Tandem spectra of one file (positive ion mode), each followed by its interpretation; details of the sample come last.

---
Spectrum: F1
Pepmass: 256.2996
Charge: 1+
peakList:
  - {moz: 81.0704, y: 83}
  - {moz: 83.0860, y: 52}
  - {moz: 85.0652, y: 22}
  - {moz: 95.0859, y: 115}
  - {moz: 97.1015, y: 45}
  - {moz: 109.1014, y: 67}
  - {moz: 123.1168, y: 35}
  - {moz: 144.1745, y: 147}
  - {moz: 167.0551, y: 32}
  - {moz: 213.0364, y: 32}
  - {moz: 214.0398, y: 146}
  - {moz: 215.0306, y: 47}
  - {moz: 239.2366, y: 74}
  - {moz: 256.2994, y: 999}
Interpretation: Composition C17H38N+; not identified further. RT = 414 s

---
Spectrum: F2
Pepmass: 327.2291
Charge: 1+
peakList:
  - {moz: 77.0059, y: 72}
  - {moz: 81.0704, y: 137, assignment: "C6H9+"}
  - {moz: 83.0860, y: 92, assignment: "C6H11+"}
  - {moz: 95.0163, y: 452}
  - {moz: 95.0859, y: 172, assignment: "C7H11+"}
  - {moz: 97.1015, y: 84, assignment: "C7H13+"}
  - {moz: 109.1014, y: 110, assignment: "C8H13+"}
  - {moz: 123.1169, y: 61}
  - {moz: 137.1323, y: 54, assignment: "C10H17+ (C10H15NaO2 lost)"}
  - {moz: 151.1480, y: 43, assignment: "C11H19+ (C9H13NaO2 lost)"}
  - {moz: 155.0701, y: 60}
  - {moz: 187.1116, y: 56, assignment: "C13H15O+ (C7H17NaO lost)"}
  - {moz: 235.2417, y: 68, assignment: "C17H31+ (C3HNaO2 lost)"}
  - {moz: 327.2290, y: 999, assignment: "C20H32NaO2+ (precursor)"}
Interpretation: C20H32NaO2+; most likely C20H32O2 as [M+Na]+. No structure assigned. This scan alone may not settle the call. RT = 415 s

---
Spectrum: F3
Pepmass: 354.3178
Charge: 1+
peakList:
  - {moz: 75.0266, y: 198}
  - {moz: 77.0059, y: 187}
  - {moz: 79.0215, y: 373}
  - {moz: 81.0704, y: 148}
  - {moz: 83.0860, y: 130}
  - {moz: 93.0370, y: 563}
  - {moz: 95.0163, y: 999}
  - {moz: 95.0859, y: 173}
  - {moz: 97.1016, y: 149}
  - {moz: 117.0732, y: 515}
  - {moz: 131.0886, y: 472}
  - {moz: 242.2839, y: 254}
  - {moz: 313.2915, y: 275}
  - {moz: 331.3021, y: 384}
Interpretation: Low-mass fragments fit 97.1016 C7H13+, 95.0859 C7H11+, 83.0860 C6H11+, 81.0704 C6H9+. No confident formula. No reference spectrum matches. RT = 418 s

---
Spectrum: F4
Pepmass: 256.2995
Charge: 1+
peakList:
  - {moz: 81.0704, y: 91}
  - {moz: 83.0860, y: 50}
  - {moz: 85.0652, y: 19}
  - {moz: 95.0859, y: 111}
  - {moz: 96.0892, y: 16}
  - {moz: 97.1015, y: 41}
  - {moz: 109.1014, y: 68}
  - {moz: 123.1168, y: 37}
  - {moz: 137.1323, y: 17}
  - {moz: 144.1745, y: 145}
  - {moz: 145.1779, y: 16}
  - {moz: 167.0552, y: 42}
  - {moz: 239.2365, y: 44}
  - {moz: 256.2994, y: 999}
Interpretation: Composition C17H38N+; not identified further. RT = 419 s

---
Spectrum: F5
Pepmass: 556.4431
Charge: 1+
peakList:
  - {moz: 85.1016, y: 177, assignment: "C6H13+"}
  - {moz: 87.0445, y: 139, assignment: "C4H7O2+"}
  - {moz: 89.0602, y: 999, assignment: "C4H9O2+"}
  - {moz: 90.0636, y: 50}
  - {moz: 99.1182, y: 33}
  - {moz: 117.0913, y: 52, assignment: "C6H13O2+"}
  - {moz: 133.0859, y: 561, assignment: "C6H13O3+"}
  - {moz: 134.0894, y: 40}
  - {moz: 177.1119, y: 175, assignment: "C8H17O4+"}
  - {moz: 257.2472, y: 52, assignment: "C16H33O2+"}
  - {moz: 301.2741, y: 39}
  - {moz: 371.2266, y: 47}
  - {moz: 447.3480, y: 46}
  - {moz: 539.4156, y: 63, assignment: "C28H59O9+ (NH3 lost)"}
Interpretation: [M+NH4]+ of C28H58O9; a weak lead is Octaethylene glycol monododecyl ether, CCCCCCCCCCCCOCCOCCOCCOCCOCCOCCOCCOCCO or something close to it. Class: Organooxygen compounds. RT = 419 s.
Possible structures for C28H58O9 [M+NH4]+ (probability): Octaethylene glycol monododecyl ether, CCCCCCCCCCCCOCCOCCOCCOCCOCCOCCOCCOCCO: 0.58; other: 0.42

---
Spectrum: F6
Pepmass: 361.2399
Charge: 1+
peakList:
  - {moz: 81.0704, y: 348, assignment: "C6H9+"}
  - {moz: 89.0602, y: 744}
  - {moz: 95.0859, y: 596, assignment: "C7H11+"}
  - {moz: 109.1014, y: 315, assignment: "C8H13+"}
  - {moz: 123.1169, y: 193}
  - {moz: 133.0859, y: 287}
  - {moz: 137.1324, y: 202, assignment: "C10H17+"}
  - {moz: 151.1480, y: 279, assignment: "C11H19+"}
  - {moz: 195.1225, y: 179}
  - {moz: 235.2417, y: 641, assignment: "C17H31+ (C2H6O4S lost)"}
  - {moz: 301.2191, y: 408, assignment: "C17H33O2S+ (C2H4O2 lost)"}
  - {moz: 321.2396, y: 999}
  - {moz: 347.2246, y: 650, assignment: "C18H35O4S+ (CH2 lost)"}
  - {moz: 348.2275, y: 198}
Interpretation: Best ion formula, uncertain: C19H37O4S+. The call may need more than this one scan. RT = 420 s.
Possible structures for C19H36O4S [M+H]+ (probability): methyl 3-(3-dodecoxy-3-oxopropyl)sulfanylpropanoate, CCCCCCCCCCCCOC(=O)CCSCCC(=O)OC: 0.29; other: 0.71

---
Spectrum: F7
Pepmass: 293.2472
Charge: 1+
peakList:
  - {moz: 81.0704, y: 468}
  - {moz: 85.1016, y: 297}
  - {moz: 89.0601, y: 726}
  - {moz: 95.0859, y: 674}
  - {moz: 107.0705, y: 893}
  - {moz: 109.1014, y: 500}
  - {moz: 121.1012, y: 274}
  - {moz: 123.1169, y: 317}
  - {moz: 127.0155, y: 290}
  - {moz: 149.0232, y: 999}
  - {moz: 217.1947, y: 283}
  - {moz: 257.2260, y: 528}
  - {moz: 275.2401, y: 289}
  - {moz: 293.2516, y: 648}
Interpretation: Neutral losses: 2 H2O to 257.2260. Low-mass fragments fit 121.1012 C9H13+, 109.1014 C8H13+, 95.0859 C7H11+, 89.0601 C4H9O2+, 85.1016 C6H13+, 81.0704 C6H9+. No confident formula. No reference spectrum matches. RT = 421 s

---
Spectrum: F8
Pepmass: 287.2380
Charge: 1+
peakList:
  - {moz: 81.0704, y: 190, assignment: "C6H9+"}
  - {moz: 83.0860, y: 318, assignment: "C6H11+"}
  - {moz: 85.1016, y: 263, assignment: "C6H13+"}
  - {moz: 95.0859, y: 268, assignment: "C7H11+ (C13H20O lost)"}
  - {moz: 97.1015, y: 326, assignment: "C7H13+ (C13H18O lost)"}
  - {moz: 109.1014, y: 202, assignment: "C8H13+ (C12H18O lost)"}
  - {moz: 111.1170, y: 872, assignment: "C8H15+ (C12H16O lost)"}
  - {moz: 155.0188, y: 195}
  - {moz: 171.0137, y: 999}
  - {moz: 171.1377, y: 305}
  - {moz: 201.1635, y: 243, assignment: "C15H21+ (C5H10O lost)"}
  - {moz: 239.1124, y: 240}
  - {moz: 269.2249, y: 292}
  - {moz: 287.2360, y: 842, assignment: "C20H31O+ (precursor)"}
Interpretation: Composition C20H31O+; not identified further. RT = 422 s

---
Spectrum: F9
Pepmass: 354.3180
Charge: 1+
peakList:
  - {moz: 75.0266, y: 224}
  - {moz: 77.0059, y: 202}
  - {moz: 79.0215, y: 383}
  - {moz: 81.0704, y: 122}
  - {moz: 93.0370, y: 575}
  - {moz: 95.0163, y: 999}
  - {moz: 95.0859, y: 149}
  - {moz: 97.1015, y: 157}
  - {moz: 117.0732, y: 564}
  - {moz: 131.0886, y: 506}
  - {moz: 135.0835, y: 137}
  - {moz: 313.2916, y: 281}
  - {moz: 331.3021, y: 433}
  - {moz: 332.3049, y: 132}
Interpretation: Low-mass fragments fit 97.1015 C7H13+, 95.0859 C7H11+, 81.0704 C6H9+. No confident formula. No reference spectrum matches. RT = 424 s

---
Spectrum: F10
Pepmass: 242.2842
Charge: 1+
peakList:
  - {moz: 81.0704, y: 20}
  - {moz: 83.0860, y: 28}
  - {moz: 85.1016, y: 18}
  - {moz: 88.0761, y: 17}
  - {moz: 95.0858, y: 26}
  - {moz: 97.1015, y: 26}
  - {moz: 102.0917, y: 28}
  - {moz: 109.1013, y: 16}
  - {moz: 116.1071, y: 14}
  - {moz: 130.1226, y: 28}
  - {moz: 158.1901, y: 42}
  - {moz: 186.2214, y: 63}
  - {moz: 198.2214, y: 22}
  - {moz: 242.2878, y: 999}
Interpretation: Neutral losses: C4H8 to 186.2214. Candidate ion formulas, none certain: C16H36N+ 0.66. If C16H36N+: main product ions: 198.2214 C13H28N+, 186.2214 C12H28N+, 158.1901 C10H24N+, 97.1015 C7H13+, 85.1016 C6H13+, 83.0860 C6H11+. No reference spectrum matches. RT = 424 s

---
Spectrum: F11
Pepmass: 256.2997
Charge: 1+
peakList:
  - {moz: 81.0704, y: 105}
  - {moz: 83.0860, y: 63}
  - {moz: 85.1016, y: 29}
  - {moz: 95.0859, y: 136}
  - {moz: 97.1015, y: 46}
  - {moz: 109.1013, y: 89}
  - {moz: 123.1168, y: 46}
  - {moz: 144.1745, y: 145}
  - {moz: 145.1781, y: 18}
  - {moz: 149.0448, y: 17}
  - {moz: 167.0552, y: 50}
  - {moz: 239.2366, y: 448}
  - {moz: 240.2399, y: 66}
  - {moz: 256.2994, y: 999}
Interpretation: Composition C17H38N+; not identified further. This scan alone may not settle the call. RT = 425 s

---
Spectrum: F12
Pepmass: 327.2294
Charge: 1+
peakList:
  - {moz: 77.0059, y: 32}
  - {moz: 81.0704, y: 51, assignment: "C6H9+"}
  - {moz: 83.0860, y: 52, assignment: "C6H11+"}
  - {moz: 95.0162, y: 190}
  - {moz: 95.0859, y: 53, assignment: "C7H11+"}
  - {moz: 97.0651, y: 46, assignment: "C6H9O+"}
  - {moz: 97.1015, y: 49, assignment: "C7H13+"}
  - {moz: 109.1013, y: 41, assignment: "C8H13+"}
  - {moz: 111.1170, y: 28, assignment: "C8H15+"}
  - {moz: 155.0700, y: 43}
  - {moz: 282.2784, y: 27}
  - {moz: 309.2793, y: 34}
  - {moz: 310.3102, y: 24}
  - {moz: 327.2289, y: 999, assignment: "C20H32NaO2+ (precursor)"}
Interpretation: Best ion formula, uncertain: C20H32NaO2+. Another ion of the same compound would help confirm this. RT = 426 s

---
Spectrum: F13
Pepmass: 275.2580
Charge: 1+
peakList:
  - {moz: 81.0704, y: 105, assignment: "C6H9+ (C10H26O3 lost)"}
  - {moz: 85.1016, y: 441, assignment: "C6H13+ (C10H22O3 lost)"}
  - {moz: 89.0602, y: 999}
  - {moz: 90.0633, y: 63}
  - {moz: 95.0859, y: 139, assignment: "C7H11+ (C9H24O3 lost)"}
  - {moz: 107.0705, y: 726, assignment: "C4H11O3+ (C12H24 lost)"}
  - {moz: 109.1013, y: 127, assignment: "C8H13+ (C8H22O3 lost)"}
  - {moz: 119.0855, y: 55}
  - {moz: 121.1012, y: 71, assignment: "C9H13+ (C7H22O3 lost)"}
  - {moz: 123.1170, y: 83}
  - {moz: 135.1166, y: 73, assignment: "C10H15+ (C6H20O3 lost)"}
  - {moz: 149.1321, y: 68, assignment: "C11H17+ (C5H18O3 lost)"}
  - {moz: 231.2104, y: 128}
  - {moz: 257.2260, y: 77}
Interpretation: [M+H]+ of C16H34O3; probably 2-(2-dodecoxyethoxy)ethanol, CCCCCCCCCCCCOCCOCCO or a near isomer. Class: Organooxygen compounds. RT = 427 s.
Possible structures for C16H34O3 [M+H]+ (probability): 2-(2-dodecoxyethoxy)ethanol, CCCCCCCCCCCCOCCOCCO: 0.71; other: 0.29

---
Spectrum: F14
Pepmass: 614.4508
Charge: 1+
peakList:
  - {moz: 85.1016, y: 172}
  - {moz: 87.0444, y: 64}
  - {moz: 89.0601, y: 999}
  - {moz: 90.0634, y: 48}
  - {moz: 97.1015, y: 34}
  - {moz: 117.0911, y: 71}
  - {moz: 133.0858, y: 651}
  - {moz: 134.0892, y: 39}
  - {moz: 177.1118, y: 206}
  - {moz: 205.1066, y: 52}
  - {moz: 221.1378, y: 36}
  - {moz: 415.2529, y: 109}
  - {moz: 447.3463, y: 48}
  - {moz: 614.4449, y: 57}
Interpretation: Low-mass fragments fit 117.0911 C6H13O2+, 89.0601 C4H9O2+, 87.0444 C4H7O2+, 85.1016 C6H13+. No confident formula. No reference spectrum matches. RT = 428 s

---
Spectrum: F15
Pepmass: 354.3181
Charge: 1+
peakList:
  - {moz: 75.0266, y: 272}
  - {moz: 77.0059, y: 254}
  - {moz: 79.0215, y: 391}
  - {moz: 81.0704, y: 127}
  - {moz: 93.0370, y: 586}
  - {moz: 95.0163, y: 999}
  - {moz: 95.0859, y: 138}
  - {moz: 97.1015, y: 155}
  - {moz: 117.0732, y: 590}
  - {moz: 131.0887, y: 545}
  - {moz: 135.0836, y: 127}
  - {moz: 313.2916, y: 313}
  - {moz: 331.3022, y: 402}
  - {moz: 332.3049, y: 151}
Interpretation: Low-mass fragments fit 97.1015 C7H13+, 95.0859 C7H11+, 81.0704 C6H9+. No confident formula. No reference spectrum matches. RT = 429 s

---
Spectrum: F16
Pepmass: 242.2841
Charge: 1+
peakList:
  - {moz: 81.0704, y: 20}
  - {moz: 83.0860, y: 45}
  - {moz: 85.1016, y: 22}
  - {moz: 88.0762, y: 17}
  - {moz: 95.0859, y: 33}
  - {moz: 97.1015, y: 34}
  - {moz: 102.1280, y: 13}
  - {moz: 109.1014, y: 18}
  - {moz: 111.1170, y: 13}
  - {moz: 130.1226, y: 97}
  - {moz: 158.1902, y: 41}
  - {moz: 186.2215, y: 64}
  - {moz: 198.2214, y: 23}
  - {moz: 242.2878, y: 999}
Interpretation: Neutral losses: C4H8 to 186.2215. Low-mass fragments fit 158.1902 C10H24N+, 102.1280 C6H16N+, 85.1016 C6H13+. No confident formula. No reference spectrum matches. RT = 430 s

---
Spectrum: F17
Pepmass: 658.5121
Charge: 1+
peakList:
  - {moz: 85.1016, y: 101, assignment: "C6H13+"}
  - {moz: 87.0445, y: 87, assignment: "C4H7O2+"}
  - {moz: 89.0602, y: 999, assignment: "C4H9O2+"}
  - {moz: 90.0644, y: 61}
  - {moz: 117.0925, y: 57}
  - {moz: 133.0859, y: 703, assignment: "C6H13O3+"}
  - {moz: 134.0910, y: 51}
  - {moz: 177.1120, y: 214, assignment: "C8H17O4+"}
  - {moz: 221.1415, y: 43}
  - {moz: 321.2404, y: 36}
  - {moz: 343.2215, y: 235}
  - {moz: 344.2250, y: 110}
  - {moz: 447.3430, y: 35}
  - {moz: 459.2786, y: 105}
Interpretation: C33H72NO11+; most likely C33H68O11 as [M+NH4]+. No structure assigned. Class: Organooxygen compounds. RT = 430 s.
Possible structures for C33H68O11 [M+NH4]+ (probability): C13-Alcohol-10-ethoxylate, CCCCCCCCCCCCCOCCOCCOCCOCCOCCOCCOCCOCCOCCOCCO: 0.22; CCCCCCCCCCCC(C)OCCOCCOCCOCCOCCOCCOCCOCCOCCOCCO: 0.20; CC(C)CCCCCCCCCCOCCOCCOCCOCCOCCOCCOCCOCCOCCOCCO: 0.05; other: 0.53

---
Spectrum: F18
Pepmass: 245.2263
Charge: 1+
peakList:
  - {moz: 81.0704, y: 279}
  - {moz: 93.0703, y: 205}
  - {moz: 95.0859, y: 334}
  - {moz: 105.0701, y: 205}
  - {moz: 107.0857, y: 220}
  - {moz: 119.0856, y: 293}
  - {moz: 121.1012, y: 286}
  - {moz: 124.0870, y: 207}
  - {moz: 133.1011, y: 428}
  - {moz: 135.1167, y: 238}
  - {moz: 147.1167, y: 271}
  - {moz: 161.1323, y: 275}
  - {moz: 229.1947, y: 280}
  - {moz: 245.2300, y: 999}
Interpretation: Low-mass fragments fit 161.1323 C12H17+, 147.1167 C11H15+, 135.1167 C10H15+, 133.1011 C10H13+, 121.1012 C9H13+, 119.0856 C9H11+, 107.0857 C8H11+, 105.0701 C8H9+, 95.0859 C7H11+, 93.0703 C7H9+, 81.0704 C6H9+. No confident formula. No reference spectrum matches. RT = 431 s

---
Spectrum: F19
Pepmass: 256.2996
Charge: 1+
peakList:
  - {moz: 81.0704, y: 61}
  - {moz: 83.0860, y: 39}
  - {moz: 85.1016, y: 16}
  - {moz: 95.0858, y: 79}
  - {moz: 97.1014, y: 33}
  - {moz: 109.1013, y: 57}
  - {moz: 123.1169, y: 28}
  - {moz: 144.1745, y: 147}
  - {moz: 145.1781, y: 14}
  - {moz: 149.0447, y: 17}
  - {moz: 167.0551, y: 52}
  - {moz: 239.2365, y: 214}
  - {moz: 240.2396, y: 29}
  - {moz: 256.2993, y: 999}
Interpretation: Composition C17H38N+; not identified further. This scan alone may not settle the call. RT = 431 s

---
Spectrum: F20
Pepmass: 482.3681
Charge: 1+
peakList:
  - {moz: 85.1016, y: 237, assignment: "C6H13+"}
  - {moz: 89.0601, y: 999, assignment: "C4H9O2+"}
  - {moz: 90.0634, y: 49}
  - {moz: 97.1015, y: 41, assignment: "C7H13+"}
  - {moz: 99.1172, y: 35}
  - {moz: 117.0910, y: 33}
  - {moz: 133.0858, y: 482, assignment: "C6H13O3+"}
  - {moz: 134.0891, y: 35}
  - {moz: 177.1119, y: 150, assignment: "C8H17O4+"}
  - {moz: 243.2316, y: 67, assignment: "C15H31O2+"}
  - {moz: 283.1745, y: 188, assignment: "C12H27O7+ (C12H25NO lost)"}
  - {moz: 437.3465, y: 146, assignment: "C23H49O7+ (CH3NO lost)"}
  - {moz: 438.3505, y: 50}
  - {moz: 482.3681, y: 48, assignment: "C24H52NO8+ (precursor)"}
Interpretation: C24H52NO8+; most likely C24H48O8 as [M+NH4]+. No structure assigned. Class: Carboxylic acids and derivatives. RT = 432 s

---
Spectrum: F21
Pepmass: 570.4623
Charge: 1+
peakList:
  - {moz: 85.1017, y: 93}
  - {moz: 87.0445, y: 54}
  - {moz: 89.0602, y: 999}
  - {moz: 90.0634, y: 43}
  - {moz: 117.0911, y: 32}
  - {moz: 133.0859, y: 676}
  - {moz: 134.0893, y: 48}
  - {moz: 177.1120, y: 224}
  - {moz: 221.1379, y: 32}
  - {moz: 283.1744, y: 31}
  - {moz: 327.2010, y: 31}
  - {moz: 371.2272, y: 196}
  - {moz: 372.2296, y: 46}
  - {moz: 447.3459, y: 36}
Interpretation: Low-mass fragments fit 133.0859 C6H13O3+, 89.0602 C4H9O2+, 87.0445 C4H7O2+, 85.1017 C6H13+. No confident formula. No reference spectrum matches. RT = 434 s

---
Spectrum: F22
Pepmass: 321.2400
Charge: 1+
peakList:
  - {moz: 81.0704, y: 98, assignment: "C6H9+"}
  - {moz: 83.0860, y: 61, assignment: "C6H11+"}
  - {moz: 95.0859, y: 123, assignment: "C7H11+"}
  - {moz: 97.1015, y: 55, assignment: "C7H13+"}
  - {moz: 109.1014, y: 94, assignment: "C8H13+"}
  - {moz: 121.1012, y: 41, assignment: "C9H13+"}
  - {moz: 123.1169, y: 59}
  - {moz: 217.1067, y: 47}
  - {moz: 245.2260, y: 50, assignment: "C18H29+ (H5NaO3 lost)"}
  - {moz: 257.2258, y: 39}
  - {moz: 263.2364, y: 50, assignment: "C18H31O+ (H3NaO2 lost)"}
  - {moz: 281.2472, y: 47, assignment: "C18H33O2+ (HNaO lost)"}
  - {moz: 305.2467, y: 45}
  - {moz: 321.2397, y: 999, assignment: "C18H34NaO3+ (precursor)"}
Interpretation: Best ion formula, uncertain: C18H34NaO3+. RT = 435 s.
Possible structures for C18H34O3 [M+Na]+ (probability): FA 18:1+1O, CCCCCCCCC1OC1CCCCCCCC(=O)O: 0.22; other: 0.78

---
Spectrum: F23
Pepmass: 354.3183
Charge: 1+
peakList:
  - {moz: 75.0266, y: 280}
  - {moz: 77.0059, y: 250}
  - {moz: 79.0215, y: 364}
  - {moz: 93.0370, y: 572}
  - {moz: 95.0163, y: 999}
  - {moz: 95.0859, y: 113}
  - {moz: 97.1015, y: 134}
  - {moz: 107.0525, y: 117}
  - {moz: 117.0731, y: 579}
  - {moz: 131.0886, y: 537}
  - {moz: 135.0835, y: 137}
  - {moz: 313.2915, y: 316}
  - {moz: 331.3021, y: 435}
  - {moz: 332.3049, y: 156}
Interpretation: Low-mass fragments fit 97.1015 C7H13+, 95.0859 C7H11+. No confident formula. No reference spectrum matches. RT = 435 s

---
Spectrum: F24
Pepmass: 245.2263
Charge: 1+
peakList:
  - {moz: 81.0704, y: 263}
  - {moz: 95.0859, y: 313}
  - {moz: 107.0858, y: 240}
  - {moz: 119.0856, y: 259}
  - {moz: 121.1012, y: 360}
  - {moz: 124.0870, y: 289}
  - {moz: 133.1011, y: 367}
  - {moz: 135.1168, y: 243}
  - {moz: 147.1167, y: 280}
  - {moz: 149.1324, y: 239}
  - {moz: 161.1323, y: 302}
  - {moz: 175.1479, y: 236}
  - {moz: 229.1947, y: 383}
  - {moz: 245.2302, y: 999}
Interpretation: Low-mass fragments fit 161.1323 C12H17+, 149.1324 C11H17+, 147.1167 C11H15+, 135.1168 C10H15+, 133.1011 C10H13+, 121.1012 C9H13+, 119.0856 C9H11+, 107.0858 C8H11+, 95.0859 C7H11+, 81.0704 C6H9+. No confident formula. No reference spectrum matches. RT = 437 s

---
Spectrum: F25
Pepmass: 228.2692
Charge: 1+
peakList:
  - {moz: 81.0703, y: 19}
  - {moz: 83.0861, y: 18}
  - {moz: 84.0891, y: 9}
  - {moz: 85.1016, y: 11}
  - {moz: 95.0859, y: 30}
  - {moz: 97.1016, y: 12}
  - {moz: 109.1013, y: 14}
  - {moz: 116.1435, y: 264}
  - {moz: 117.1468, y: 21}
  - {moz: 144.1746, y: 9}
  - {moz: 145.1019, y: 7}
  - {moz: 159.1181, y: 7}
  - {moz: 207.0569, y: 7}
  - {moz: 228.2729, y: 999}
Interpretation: Low-mass fragments fit 116.1435 C7H18N+. Candidate ion formulas, none certain: C15H34N+ 0.32. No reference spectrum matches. RT = 437 s

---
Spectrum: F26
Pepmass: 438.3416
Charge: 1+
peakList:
  - {moz: 85.1016, y: 197, assignment: "C6H13+"}
  - {moz: 89.0601, y: 999, assignment: "C4H9O2+"}
  - {moz: 90.0634, y: 44}
  - {moz: 99.1171, y: 32}
  - {moz: 133.0859, y: 590, assignment: "C6H13O3+"}
  - {moz: 134.0892, y: 41}
  - {moz: 151.0963, y: 54, assignment: "C6H15O4+"}
  - {moz: 177.1119, y: 102, assignment: "C8H17O4+"}
  - {moz: 195.1226, y: 32}
  - {moz: 239.1485, y: 350, assignment: "C10H23O6+ (C12H25NO lost)"}
  - {moz: 240.1518, y: 41}
  - {moz: 243.2315, y: 53, assignment: "C15H31O2+ (C7H17NO5 lost)"}
  - {moz: 393.3204, y: 242, assignment: "C21H45O6+ (CH3NO lost)"}
  - {moz: 394.3242, y: 86}
Interpretation: Best ion formula, uncertain: C22H48NO7+. The call may need more than this one scan. RT = 437 s

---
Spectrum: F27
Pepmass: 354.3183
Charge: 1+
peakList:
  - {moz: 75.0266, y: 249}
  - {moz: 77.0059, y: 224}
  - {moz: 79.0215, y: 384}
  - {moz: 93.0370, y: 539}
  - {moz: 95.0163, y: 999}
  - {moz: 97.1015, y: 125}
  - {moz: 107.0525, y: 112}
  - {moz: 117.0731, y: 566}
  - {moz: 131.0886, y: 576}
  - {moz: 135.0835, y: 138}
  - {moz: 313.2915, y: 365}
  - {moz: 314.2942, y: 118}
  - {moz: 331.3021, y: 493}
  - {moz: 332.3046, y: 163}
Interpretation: Low-mass fragments fit 97.1015 C7H13+. No confident formula. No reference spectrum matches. RT = 441 s

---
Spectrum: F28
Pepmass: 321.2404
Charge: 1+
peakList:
  - {moz: 81.0704, y: 146, assignment: "C6H9+"}
  - {moz: 83.0860, y: 86, assignment: "C6H11+"}
  - {moz: 95.0859, y: 195, assignment: "C7H11+"}
  - {moz: 97.1015, y: 81, assignment: "C7H13+"}
  - {moz: 109.1014, y: 150, assignment: "C8H13+"}
  - {moz: 121.1012, y: 64, assignment: "C9H13+"}
  - {moz: 123.1169, y: 90}
  - {moz: 173.0808, y: 60}
  - {moz: 217.1068, y: 107}
  - {moz: 245.2257, y: 55}
  - {moz: 261.1845, y: 75}
  - {moz: 263.2368, y: 67, assignment: "C18H31O+ (H3NaO2 lost)"}
  - {moz: 305.2518, y: 61}
  - {moz: 321.2402, y: 999, assignment: "C18H34NaO3+ (precursor)"}
Interpretation: Best ion formula, uncertain: C18H34NaO3+. This scan alone may not settle the call. RT = 441 s

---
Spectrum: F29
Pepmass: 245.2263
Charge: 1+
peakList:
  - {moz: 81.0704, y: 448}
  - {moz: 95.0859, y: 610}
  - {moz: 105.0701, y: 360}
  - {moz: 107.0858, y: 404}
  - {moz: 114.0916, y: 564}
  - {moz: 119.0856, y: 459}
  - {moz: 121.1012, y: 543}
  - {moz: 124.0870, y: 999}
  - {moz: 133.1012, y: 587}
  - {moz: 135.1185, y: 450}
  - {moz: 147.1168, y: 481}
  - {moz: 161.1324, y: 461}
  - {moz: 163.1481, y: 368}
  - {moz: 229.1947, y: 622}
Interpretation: Low-mass fragments fit 163.1481 C12H19+, 161.1324 C12H17+, 147.1168 C11H15+, 133.1012 C10H13+, 121.1012 C9H13+, 119.0856 C9H11+, 107.0858 C8H11+, 105.0701 C8H9+, 95.0859 C7H11+, 81.0704 C6H9+. No confident formula. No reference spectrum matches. RT = 443 s

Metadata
Mass spectrometer: Q Exactive
Study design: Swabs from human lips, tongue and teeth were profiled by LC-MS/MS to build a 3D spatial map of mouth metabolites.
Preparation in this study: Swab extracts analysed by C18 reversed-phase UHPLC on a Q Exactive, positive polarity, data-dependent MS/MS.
Sample metadata: method: C18 RP-UHPLC, Q Exactive, positive mode; run type: standard
Dataset: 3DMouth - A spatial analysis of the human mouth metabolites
